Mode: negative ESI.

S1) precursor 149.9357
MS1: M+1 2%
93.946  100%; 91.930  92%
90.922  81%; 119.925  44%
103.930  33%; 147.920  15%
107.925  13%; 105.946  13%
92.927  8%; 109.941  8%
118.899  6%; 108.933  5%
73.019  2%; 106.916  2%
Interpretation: Likely inorganic or metal-containing ion. (p = 0.80). Elutes at 157 s. CE 21.5.

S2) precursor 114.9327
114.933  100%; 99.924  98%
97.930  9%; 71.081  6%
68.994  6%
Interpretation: Likely inorganic or metal-containing ion. A better scan would help confirm this. (p = 0.78). Elutes at 158 s. CE 21.5.

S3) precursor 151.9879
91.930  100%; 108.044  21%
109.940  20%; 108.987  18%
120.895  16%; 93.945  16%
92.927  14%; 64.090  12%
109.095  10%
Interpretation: Likely inorganic or metal-containing ion. (p = 0.80). Elutes at 159 s. CE 21.5.

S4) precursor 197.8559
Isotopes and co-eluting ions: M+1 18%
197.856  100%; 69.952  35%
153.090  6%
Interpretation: Likely inorganic or metal-containing ion. A better scan would help confirm this. (p = 0.78). Elutes at 159 s. CE 21.5.

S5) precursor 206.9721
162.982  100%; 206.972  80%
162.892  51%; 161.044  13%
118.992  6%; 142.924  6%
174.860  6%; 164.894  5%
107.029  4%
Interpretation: Likely inorganic or metal-containing ion. (p = 0.80). Elutes at 156 s. CE 21.5.

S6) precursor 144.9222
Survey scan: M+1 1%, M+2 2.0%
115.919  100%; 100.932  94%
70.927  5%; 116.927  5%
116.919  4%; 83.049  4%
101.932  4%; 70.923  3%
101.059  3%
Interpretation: Likely inorganic or metal-containing ion. (p = 0.80). Elutes at 157 s. CE 21.5.

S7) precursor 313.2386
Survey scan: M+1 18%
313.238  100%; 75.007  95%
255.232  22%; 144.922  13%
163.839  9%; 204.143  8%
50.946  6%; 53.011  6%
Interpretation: Likely formula C18H34O4 ([M-H]-, ion C18H33O4-). Elutes at 159 s. CE 21.5.

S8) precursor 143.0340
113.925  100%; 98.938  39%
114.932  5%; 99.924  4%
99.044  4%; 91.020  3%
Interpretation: Likely inorganic or metal-containing ion. (p = 0.80) The spectrum may be mixed. Elutes at 159 s. CE 21.5.

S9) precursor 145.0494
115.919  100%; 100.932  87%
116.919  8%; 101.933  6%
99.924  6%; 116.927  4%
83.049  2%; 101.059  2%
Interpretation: Likely inorganic or metal-containing ion. (p = 0.80) The spectrum may be mixed. Elutes at 160 s. CE 21.5.

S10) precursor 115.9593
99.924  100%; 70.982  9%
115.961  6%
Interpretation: Likely inorganic or metal-containing ion. A better scan would help confirm this. (p = 0.78) The spectrum may be mixed. Elutes at 159 s. CE 21.5.

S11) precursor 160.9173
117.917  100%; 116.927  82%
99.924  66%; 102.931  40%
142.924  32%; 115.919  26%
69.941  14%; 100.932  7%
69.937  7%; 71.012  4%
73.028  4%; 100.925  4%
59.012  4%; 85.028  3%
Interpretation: Likely inorganic or metal-containing ion. (p = 0.80) The spectrum may be mixed. Elutes at 156 s. CE 21.5.

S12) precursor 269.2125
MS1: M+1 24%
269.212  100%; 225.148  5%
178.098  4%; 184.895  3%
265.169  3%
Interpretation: Ion formula probably C16H29O3-. A better scan would help confirm this. Elutes at 156 s. CE 21.5.

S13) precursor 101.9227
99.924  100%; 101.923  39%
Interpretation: Likely inorganic or metal-containing ion. A better scan would help confirm this. (p = 0.78) The spectrum may be mixed. Elutes at 158 s. CE 21.5.

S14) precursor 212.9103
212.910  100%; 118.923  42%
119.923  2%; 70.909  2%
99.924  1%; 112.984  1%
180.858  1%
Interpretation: Likely inorganic or metal-containing ion. (p = 0.80). Elutes at 157 s. CE 21.5.

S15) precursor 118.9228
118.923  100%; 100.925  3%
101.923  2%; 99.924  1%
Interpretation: Likely inorganic or metal-containing ion. (p = 0.80). Elutes at 157 s. CE 21.5.

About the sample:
Sample origin: Solanum lycopersicum
Instrument: Thermo Q Exactive Plus Orbitrap
Study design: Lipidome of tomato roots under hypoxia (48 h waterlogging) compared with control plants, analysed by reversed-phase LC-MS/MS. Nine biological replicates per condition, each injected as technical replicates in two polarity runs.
Treatment: hypoxia (48 h waterlogging)
Strain: Moneymaker
Extract: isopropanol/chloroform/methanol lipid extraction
Method: C30 reversed phase, negative mode
Material: roots
Data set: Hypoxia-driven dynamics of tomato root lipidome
